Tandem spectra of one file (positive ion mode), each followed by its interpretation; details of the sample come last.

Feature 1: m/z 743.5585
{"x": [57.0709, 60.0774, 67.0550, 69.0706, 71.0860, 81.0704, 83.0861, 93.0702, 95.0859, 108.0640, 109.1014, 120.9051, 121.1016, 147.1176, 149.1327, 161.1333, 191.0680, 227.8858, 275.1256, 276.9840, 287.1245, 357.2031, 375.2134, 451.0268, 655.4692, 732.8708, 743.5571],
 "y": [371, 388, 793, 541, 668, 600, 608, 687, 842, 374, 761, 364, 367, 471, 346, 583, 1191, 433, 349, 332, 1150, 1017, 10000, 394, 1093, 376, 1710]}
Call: Ion formula probably C47H76NaO5+. It comes off at 1284 s.

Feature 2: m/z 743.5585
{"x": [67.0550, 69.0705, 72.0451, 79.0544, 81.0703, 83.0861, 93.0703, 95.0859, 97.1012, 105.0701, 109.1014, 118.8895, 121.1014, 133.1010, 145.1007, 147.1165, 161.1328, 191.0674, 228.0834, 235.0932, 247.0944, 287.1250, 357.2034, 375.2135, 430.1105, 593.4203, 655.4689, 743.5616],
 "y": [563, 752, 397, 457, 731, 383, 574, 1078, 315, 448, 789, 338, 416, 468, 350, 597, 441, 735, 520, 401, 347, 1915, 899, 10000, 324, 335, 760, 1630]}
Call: Ion formula probably C47H76NaO5+. It comes off at 1289 s.

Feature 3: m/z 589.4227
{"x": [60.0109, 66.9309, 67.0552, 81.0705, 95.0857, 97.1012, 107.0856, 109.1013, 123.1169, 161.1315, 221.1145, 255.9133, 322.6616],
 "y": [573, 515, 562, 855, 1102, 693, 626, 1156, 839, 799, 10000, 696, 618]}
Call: Low-mass fragments fit 109.1013 C8H13+, 107.0856 C8H11+, 97.1012 C7H13+, 95.0857 C7H11+, 81.0705 C6H9+. It comes off at 1292 s.

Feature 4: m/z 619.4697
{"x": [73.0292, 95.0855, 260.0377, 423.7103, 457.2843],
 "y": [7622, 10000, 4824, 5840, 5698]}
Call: Probably PA O-31:1, C34H67O7P, as [M+H]+. This scan alone may not settle the call. Confidence 0.72. It comes off at 1292 s.
Peak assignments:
  73.0292 C3H5O2+
  95.0855 C7H11+

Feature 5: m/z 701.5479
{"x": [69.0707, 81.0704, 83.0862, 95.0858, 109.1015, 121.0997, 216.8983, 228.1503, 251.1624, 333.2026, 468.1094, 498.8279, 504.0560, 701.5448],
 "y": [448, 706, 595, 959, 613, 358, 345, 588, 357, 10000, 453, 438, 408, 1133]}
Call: Ion formula probably C45H74NaO4+. It comes off at 1293 s.

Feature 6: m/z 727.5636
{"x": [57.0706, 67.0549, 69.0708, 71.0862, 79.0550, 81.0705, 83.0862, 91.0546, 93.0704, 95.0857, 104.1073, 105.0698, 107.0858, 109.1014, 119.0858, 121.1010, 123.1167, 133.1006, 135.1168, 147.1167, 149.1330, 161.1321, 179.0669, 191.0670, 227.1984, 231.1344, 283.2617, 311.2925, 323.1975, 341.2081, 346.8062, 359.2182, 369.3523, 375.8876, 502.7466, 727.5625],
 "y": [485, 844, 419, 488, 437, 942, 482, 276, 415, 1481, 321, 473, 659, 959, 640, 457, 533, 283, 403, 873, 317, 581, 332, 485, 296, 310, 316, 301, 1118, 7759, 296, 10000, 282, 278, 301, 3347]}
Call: Ion formula probably C47H76NaO4+. It comes off at 1293 s.

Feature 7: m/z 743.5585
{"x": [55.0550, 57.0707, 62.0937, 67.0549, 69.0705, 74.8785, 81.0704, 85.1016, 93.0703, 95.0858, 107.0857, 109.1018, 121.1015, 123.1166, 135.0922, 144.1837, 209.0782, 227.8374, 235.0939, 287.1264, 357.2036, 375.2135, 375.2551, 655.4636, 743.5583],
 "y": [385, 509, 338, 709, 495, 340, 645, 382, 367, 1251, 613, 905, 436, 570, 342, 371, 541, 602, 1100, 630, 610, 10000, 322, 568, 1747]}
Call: Low-mass fragments fit 109.1018 C8H13+, 107.0857 C8H11+, 95.0858 C7H11+, 81.0704 C6H9+, 67.0549 C5H7+. It comes off at 1294 s.

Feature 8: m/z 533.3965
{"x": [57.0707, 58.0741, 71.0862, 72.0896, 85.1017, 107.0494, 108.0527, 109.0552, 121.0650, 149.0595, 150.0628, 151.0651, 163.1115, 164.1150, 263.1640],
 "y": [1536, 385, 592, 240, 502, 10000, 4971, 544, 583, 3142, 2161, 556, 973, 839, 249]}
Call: Low-mass fragments fit 121.0650 C8H9O+, 107.0494 C7H7O+, 85.1017 C6H13+, 71.0862 C5H11+. It comes off at 1296 s.

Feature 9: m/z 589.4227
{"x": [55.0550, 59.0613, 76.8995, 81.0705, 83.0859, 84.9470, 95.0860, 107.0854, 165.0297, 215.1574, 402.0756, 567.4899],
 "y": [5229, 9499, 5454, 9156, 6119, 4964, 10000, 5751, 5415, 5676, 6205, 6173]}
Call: Likely formula C32H63O8P ([M+H-H2O]+, ion C32H62O7P+). This scan alone may not settle the call. Confidence 0.76. It comes off at 1302 s.
Peak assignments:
  55.0550 C4H7+
  81.0705 C6H9+
  83.0859 C6H11+
  95.0860 C7H11+
  107.0854 C8H11+

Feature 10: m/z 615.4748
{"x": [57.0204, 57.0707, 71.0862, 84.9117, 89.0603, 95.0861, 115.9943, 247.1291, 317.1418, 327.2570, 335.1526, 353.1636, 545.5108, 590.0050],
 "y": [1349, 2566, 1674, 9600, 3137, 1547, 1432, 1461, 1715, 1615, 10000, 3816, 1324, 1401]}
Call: Low-mass fragments fit 95.0861 C7H11+, 89.0603 C4H9O2+, 71.0862 C5H11+. It comes off at 1302 s.

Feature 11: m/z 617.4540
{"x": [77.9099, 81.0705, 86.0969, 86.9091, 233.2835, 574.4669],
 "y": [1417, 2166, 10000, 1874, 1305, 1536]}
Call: Low-mass fragments fit 86.0969 C5H12N+, 81.0705 C6H9+. It comes off at 1302 s.

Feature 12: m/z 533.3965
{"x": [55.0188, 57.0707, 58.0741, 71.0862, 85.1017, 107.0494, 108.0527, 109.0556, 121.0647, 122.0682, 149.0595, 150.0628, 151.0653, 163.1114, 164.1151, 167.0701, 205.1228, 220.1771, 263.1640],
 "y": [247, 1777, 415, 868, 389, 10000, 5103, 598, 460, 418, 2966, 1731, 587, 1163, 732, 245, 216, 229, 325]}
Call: Low-mass fragments fit 107.0494 C7H7O+, 71.0862 C5H11+. It comes off at 1306 s.

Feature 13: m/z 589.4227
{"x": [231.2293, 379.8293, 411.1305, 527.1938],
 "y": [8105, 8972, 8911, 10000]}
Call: Ion formula probably C32H62O7P+. This scan alone may not settle the call. It comes off at 1306 s.

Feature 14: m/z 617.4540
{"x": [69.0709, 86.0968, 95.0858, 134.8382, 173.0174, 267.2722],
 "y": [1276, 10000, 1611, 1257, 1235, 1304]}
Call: Low-mass fragments fit 95.0858 C7H11+, 86.0968 C5H12N+. It comes off at 1311 s.

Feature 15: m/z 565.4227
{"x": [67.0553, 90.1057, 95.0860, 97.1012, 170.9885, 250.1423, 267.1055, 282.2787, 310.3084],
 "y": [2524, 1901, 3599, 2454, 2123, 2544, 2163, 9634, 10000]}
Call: Low-mass fragments fit 97.1012 C7H13+, 95.0860 C7H11+. It comes off at 1315 s.

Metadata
Organism or sample type: Homo sapiens
Instrument: Q Exactive Plus
Sample metadata: clinical group: lean, no diabetes; extract: MTBE/methanol; material: blood plasma
Project: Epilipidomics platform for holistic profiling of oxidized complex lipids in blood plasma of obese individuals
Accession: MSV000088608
